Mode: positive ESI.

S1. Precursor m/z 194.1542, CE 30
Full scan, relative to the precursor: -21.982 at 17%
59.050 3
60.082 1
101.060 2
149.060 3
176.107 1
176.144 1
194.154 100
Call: Ion formula probably C12H20NO+. RT 1587 s.

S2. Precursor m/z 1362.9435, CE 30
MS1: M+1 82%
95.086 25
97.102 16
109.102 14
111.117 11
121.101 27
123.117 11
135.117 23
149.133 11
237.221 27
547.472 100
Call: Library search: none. Formula: undetermined. Low-mass fragments fit 149.133 C11H17+, 135.117 C10H15+, 123.117 C9H15+, 121.101 C9H13+, 111.117 C8H15+, 109.102 C8H13+, 97.102 C7H13+, 95.086 C7H11+. RT 1612 s.

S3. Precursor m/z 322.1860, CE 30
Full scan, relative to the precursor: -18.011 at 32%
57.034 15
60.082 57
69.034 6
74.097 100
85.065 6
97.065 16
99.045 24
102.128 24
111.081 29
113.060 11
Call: Ion formula probably C14H28NO7+. Confidence 0.76. RT 1648 s.
Fragment ions: m/z 113.060 C6H9O2+; m/z 111.081 C7H11O+; m/z 99.045 C5H7O2+; m/z 97.065 C6H9O+; m/z 85.065 C5H9O+; m/z 69.034 C4H5O+; m/z 57.034 C3H5O+

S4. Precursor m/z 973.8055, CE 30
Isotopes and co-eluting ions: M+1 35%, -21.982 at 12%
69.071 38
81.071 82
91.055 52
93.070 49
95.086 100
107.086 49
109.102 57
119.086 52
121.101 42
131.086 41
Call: Ion formula probably C63H106NO6+. RT 1654 s.

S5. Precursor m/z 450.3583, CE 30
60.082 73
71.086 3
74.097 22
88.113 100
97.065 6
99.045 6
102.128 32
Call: Ion formula probably C27H48NO4+. The call may need more than this one scan. Confidence 0.60. RT 1590 s.
Fragment ions: m/z 99.045 C5H7O2+; m/z 97.065 C6H9O+

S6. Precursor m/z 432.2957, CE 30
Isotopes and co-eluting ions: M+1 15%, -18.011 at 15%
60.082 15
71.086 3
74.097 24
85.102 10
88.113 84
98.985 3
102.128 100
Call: Ion formula probably C22H42NO7+. Confidence 0.50. RT 1621 s.
Fragment ions: m/z 85.102 C6H13+

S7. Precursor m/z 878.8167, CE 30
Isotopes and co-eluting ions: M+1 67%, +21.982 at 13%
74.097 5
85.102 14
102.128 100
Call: Ion formula probably C55H108NO6+. Confidence 0.76. RT 1666 s.
Fragment ions: m/z 85.102 C6H13+

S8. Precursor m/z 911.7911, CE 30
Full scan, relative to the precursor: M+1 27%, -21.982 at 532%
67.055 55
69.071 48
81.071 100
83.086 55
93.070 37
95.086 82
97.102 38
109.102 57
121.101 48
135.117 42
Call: Ion formula probably C58H104NO6+. RT 1663 s.

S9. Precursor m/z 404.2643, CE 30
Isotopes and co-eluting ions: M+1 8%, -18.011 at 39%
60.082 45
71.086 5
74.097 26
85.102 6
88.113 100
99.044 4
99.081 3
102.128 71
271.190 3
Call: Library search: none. Formula: undetermined. Low-mass fragments fit 102.128 C6H16N+, 88.113 C5H14N+, 85.102 C6H13+, 74.097 C4H12N+. RT 1571 s.

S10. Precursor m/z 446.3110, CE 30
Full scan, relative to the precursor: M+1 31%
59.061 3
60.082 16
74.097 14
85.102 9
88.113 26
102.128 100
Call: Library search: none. Tentative formulas, best first: C23H44NO7+, score 0.77. Assuming C23H44NO7+: fragments: 102.128 C6H16N+, 88.113 C5H14N+, 85.102 C6H13+, 74.097 C4H12N+, 60.082 C3H10N+. RT 1653 s.

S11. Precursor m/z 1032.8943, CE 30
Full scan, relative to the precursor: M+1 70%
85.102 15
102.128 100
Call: Ion formula probably C67H118NO6+. Class: Glycerolipids. Confidence 0.81. RT 1654 s.
Fragment ions: m/z 85.102 C6H13+

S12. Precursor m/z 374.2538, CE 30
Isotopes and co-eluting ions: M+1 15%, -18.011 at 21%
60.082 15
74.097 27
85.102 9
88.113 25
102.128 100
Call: Ion formula probably C19H36NO6+. Confidence 0.62. RT 1585 s.
Fragment ions: m/z 102.128 C6H16N+; m/z 88.113 C5H14N+; m/z 85.102 C6H13+; m/z 74.097 C4H12N+; m/z 60.082 C3H10N+

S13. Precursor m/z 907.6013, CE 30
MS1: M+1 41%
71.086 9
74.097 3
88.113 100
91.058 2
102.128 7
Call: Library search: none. Formula: undetermined. Low-mass fragments fit 102.128 C6H16N+, 88.113 C5H14N+, 71.086 C5H11+. RT 1649 s.

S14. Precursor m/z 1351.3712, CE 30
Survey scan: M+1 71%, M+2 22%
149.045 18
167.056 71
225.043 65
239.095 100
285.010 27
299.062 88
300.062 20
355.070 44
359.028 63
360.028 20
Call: Reads as siloxane background ion. Confidence 0.95. RT 1636 s.

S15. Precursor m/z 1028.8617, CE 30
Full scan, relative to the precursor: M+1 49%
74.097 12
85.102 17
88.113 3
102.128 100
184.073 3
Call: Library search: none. Formula: undetermined. Low-mass fragments fit 102.128 C6H16N+, 85.102 C6H13+, 74.097 C4H12N+. RT 1639 s.

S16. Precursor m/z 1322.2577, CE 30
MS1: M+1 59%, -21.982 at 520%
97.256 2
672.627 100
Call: Ion formula probably C84H166N2NaO6+. This ion alone may not settle the call. Much of the strong signal is not assigned to this ion. RT 1591 s.

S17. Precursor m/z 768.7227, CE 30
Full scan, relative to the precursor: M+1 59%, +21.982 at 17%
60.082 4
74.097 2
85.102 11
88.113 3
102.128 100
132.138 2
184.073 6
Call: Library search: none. Formula: undetermined. Low-mass fragments fit 102.128 C6H16N+, 85.102 C6H13+. RT 1620 s.

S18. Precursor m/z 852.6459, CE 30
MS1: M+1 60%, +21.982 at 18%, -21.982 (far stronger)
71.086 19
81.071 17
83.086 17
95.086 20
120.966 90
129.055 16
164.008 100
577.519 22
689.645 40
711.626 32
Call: Ion formula probably C47H92NNaO8P+. Class: Glycerophospholipids. Confidence 0.75. RT 1599 s.
Fragment ions: m/z 711.626 C45H84NaO4+ loss of C2H8NO4P; m/z 164.008 C2H8NNaO4P+; m/z 129.055 C6H9O3+; m/z 95.086 C7H11+; m/z 83.086 C6H11+; m/z 81.071 C6H9+; m/z 71.086 C5H11+

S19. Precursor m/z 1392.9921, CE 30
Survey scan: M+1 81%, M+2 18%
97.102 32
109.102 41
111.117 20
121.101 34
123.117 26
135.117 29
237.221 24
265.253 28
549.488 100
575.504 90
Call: Ion formula C75H144NO17P2+; adduct and structure open. Class: Glycerophospholipids. Confidence 0.93. RT 1659 s.
Fragment ions: m/z 265.253 C18H33O+; m/z 237.221 C16H29O+; m/z 135.117 C10H15+; m/z 123.117 C9H15+; m/z 121.101 C9H13+; m/z 111.117 C8H15+; m/z 109.102 C8H13+; m/z 97.102 C7H13+

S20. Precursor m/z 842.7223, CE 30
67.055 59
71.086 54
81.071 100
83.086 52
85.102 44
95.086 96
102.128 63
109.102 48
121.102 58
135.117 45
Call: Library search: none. Formula: undetermined. Low-mass fragments fit 135.117 C10H15+, 121.102 C9H13+, 109.102 C8H13+, 102.128 C6H16N+, 95.086 C7H11+, 85.102 C6H13+, 83.086 C6H11+, 81.071 C6H9+, 71.086 C5H11+, 67.055 C5H7+. RT 1635 s.

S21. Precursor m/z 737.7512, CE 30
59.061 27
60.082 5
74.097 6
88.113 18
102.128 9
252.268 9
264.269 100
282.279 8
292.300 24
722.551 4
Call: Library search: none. Tentative formulas, best first: C47H97N2O3+, score 0.42. Low-mass fragments fit 102.128 C6H16N+, 88.113 C5H14N+, 74.097 C4H12N+. RT 1638 s.

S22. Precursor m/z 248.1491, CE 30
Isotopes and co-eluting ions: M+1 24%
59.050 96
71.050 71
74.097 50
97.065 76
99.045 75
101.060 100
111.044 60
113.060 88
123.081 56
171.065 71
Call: Ion formula probably C11H22NO5+. Confidence 0.87. RT 1593 s.
Fragment ions: m/z 171.065 C8H11O4+ loss of C3H11NO; m/z 123.081 C8H11O+ loss of C3H11NO4; m/z 113.060 C6H9O2+ loss of C5H13NO3; m/z 111.044 C6H7O2+ loss of C5H15NO3; m/z 101.060 C5H9O2+ loss of C6H13NO3; m/z 99.045 C5H7O2+ loss of C6H15NO3; m/z 97.065 C6H9O+ loss of C5H13NO4; m/z 71.050 C4H7O+ loss of C7H15NO4; m/z 59.050 C3H7O+ loss of C8H15NO4

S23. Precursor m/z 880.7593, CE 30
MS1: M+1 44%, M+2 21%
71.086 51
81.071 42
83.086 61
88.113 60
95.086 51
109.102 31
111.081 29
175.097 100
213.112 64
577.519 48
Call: Ion formula probably C53H102NO8+. The call may need more than this one scan. Confidence 0.80. RT 1612 s.
Fragment ions: m/z 577.519 C37H69O4+; m/z 213.112 C11H17O4+; m/z 175.097 C8H15O4+; m/z 111.081 C7H11O+; m/z 109.102 C8H13+; m/z 95.086 C7H11+; m/z 83.086 C6H11+; m/z 81.071 C6H9+; m/z 71.086 C5H11+

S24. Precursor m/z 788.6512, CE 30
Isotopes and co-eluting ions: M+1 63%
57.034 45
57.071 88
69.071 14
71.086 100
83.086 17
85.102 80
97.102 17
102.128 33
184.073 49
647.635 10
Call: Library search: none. Formula: undetermined. Low-mass fragments fit 102.128 C6H16N+, 97.102 C7H13+, 85.102 C6H13+, 83.086 C6H11+, 71.086 C5H11+, 69.071 C5H9+. RT 1575 s.

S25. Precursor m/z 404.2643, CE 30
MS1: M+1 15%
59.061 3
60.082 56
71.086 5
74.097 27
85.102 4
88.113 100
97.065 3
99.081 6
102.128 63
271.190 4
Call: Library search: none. Formula: undetermined. Low-mass fragments fit 102.128 C6H16N+, 99.081 C6H11O+, 88.113 C5H14N+, 74.097 C4H12N+, 71.086 C5H11+. RT 1649 s.

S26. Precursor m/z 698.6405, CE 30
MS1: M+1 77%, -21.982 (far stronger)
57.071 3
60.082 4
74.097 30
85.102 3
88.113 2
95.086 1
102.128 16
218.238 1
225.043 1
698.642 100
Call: Ion formula probably C44H85NNaO3+. This ion alone may not settle the call. Confidence 0.84. RT 1577 s.
Fragment ions: m/z 698.642 C44H85NNaO3+ precursor; m/z 102.128 C6H16N+; m/z 88.113 C5H14N+; m/z 85.102 C6H13+; m/z 74.097 C4H12N+; m/z 60.082 C3H10N+; m/z 57.071 C4H9+

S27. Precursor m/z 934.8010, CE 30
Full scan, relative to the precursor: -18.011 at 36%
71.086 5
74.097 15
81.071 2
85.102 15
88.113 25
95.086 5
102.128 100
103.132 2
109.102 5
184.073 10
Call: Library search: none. Formula: undetermined. Low-mass fragments fit 102.128 C6H16N+, 95.086 C7H11+, 88.113 C5H14N+, 85.102 C6H13+, 74.097 C4H12N+. RT 1624 s.

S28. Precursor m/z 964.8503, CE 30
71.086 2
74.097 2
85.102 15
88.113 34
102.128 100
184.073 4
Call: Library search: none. Formula: undetermined. Low-mass fragments fit 102.128 C6H16N+, 88.113 C5H14N+, 85.102 C6H13+. The spectrum may be mixed. RT 1615 s.

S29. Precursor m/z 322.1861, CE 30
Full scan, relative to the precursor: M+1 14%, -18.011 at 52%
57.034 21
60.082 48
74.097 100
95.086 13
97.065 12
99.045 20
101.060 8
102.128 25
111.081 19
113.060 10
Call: Ion formula probably C14H28NO7+. Confidence 0.76. RT 1570 s.
Fragment ions: m/z 113.060 C6H9O2+; m/z 111.081 C7H11O+; m/z 101.060 C5H9O2+; m/z 99.045 C5H7O2+; m/z 97.065 C6H9O+; m/z 95.086 C7H11+; m/z 57.034 C3H5O+

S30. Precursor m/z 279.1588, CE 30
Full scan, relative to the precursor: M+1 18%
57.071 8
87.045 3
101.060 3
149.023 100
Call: C16H23O4+; most likely C16H22O4 as [M+H]+. No structure assigned. Class: Benzene and substituted derivatives. Confidence 0.99. RT 1657 s.
Fragment ions: m/z 149.023 C8H5O3+ loss of C8H18O; m/z 57.071 C4H9+
Ranked candidates for C16H22O4 [M+H]+: Dibutyl phthalate, CCCCOC(=O)c1ccccc1C(=O)OCCCC: 30%; Diisobutyl phthalate, CC(C)COC(=O)c1ccccc1C(=O)OCC(C)C: 11%; not listed: 59%

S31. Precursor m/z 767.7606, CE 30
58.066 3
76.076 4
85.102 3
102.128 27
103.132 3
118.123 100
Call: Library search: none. Formula: undetermined. Low-mass fragments fit 118.123 C6H16NO+, 102.128 C6H16N+. RT 1591 s.

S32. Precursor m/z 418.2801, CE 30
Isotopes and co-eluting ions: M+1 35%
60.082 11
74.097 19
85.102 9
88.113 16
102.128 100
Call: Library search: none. Tentative formulas, best first: C21H40NO7+, score 0.87. Assuming C21H40NO7+: main product ions: 102.128 C6H16N+, 88.113 C5H14N+, 85.102 C6H13+, 74.097 C4H12N+, 60.082 C3H10N+. RT 1585 s.

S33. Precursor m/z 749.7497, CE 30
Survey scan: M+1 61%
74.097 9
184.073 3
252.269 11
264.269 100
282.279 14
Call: Ion formula probably C48H97N2O3+. Confidence 0.69. RT 1577 s.
Fragment ions: m/z 282.279 C18H36NO+; m/z 264.269 C18H34N+; m/z 252.269 C17H34N+; m/z 74.097 C4H12N+

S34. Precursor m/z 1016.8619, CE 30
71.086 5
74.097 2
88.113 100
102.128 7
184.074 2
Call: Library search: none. Formula: undetermined. Low-mass fragments fit 102.128 C6H16N+, 88.113 C5H14N+. RT 1646 s.

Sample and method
Organism: Homo sapiens
MS platform: Thermo Q Exactive Orbitrap
Study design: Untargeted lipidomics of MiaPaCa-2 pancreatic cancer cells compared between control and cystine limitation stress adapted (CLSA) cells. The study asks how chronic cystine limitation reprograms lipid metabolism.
Strain: MiaPaCa-2
Extract: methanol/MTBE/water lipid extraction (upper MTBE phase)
Material: pancreatic cancer cells
Sample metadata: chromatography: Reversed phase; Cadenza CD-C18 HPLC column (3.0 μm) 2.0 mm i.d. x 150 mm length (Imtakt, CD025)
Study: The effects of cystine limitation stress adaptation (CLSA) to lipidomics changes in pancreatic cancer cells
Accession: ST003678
